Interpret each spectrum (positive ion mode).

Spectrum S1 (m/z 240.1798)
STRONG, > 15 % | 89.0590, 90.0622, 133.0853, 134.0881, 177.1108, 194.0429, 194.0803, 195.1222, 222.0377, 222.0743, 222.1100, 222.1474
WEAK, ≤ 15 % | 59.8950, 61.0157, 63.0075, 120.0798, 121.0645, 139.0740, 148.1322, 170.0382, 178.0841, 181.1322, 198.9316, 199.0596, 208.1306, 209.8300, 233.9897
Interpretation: Best ion formula, uncertain: C10H26NO5+. Eluted at 70 s.

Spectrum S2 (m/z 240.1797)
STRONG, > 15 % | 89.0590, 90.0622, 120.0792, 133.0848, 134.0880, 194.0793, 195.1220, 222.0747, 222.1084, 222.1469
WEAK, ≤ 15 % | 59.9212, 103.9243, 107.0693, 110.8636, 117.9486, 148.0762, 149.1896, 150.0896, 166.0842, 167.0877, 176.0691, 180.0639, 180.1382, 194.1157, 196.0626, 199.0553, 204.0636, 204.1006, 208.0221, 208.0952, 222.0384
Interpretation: Composition C10H26NO5+; not identified further. A better scan would help confirm this. Eluted at 80 s.

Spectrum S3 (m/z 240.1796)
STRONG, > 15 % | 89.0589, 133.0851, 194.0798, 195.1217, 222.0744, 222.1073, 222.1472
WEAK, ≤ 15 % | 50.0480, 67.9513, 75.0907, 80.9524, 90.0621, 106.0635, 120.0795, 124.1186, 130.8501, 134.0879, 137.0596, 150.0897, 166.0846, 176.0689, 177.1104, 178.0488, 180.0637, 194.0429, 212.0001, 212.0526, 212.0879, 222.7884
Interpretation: Tentatively 3,6,9,12-Tetraoxatetradecan-1-ol, CCOCCOCCOCCOCCO (C10H22O5, [M+NH4]+). Eluted at 82 s.

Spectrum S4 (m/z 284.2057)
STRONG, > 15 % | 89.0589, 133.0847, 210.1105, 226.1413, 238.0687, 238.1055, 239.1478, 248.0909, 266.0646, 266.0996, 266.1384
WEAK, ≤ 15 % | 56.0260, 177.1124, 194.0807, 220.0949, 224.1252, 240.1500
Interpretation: Likely formula C12H26O6 ([M+NH4]+, ion C12H30NO6+). Eluted at 81 s.

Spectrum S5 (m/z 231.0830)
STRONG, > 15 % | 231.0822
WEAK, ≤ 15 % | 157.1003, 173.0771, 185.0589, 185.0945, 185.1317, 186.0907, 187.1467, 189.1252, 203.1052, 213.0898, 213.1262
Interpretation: Best ion formula, uncertain: C8H16NaO6+. A better scan would help confirm this. Eluted at 86 s.

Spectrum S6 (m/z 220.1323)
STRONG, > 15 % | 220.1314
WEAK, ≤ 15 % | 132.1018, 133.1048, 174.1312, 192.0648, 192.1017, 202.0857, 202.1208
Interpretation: Composition C13H18NO2+; not identified further. A better scan would help confirm this. Eluted at 85 s.

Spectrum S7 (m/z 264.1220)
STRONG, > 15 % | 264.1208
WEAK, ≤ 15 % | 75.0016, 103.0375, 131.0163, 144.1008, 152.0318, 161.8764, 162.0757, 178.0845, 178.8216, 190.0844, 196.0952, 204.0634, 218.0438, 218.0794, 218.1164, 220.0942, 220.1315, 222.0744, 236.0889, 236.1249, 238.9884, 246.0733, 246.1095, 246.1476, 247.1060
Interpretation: Best ion formula, uncertain: C14H18NO4+. Eluted at 86 s.

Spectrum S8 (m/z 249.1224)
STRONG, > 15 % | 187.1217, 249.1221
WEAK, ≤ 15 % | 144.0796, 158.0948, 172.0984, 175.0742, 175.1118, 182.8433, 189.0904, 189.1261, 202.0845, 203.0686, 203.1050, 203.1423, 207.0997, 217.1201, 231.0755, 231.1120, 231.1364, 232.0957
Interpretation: Likely formula C13H16N2O3 ([M+H]+, ion C13H17N2O3+). Eluted at 81 s.
Peak formulas, by exact mass: 158.0948 C11H12N+ (loss of C2H5NO3); 187.1217 C12H15N2+ (loss of CH2O3); 189.0904 C12H13O2+ (loss of CH4N2O); 202.0845 C12H12NO2+ (loss of CH5NO); 231.1120 C13H15N2O2+ (loss of H2O); 249.1221 C13H17N2O3+ precursor

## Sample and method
Source given for the study: environmental samples
Mass spectrometer: LTQ Orbitrap Elite
Sample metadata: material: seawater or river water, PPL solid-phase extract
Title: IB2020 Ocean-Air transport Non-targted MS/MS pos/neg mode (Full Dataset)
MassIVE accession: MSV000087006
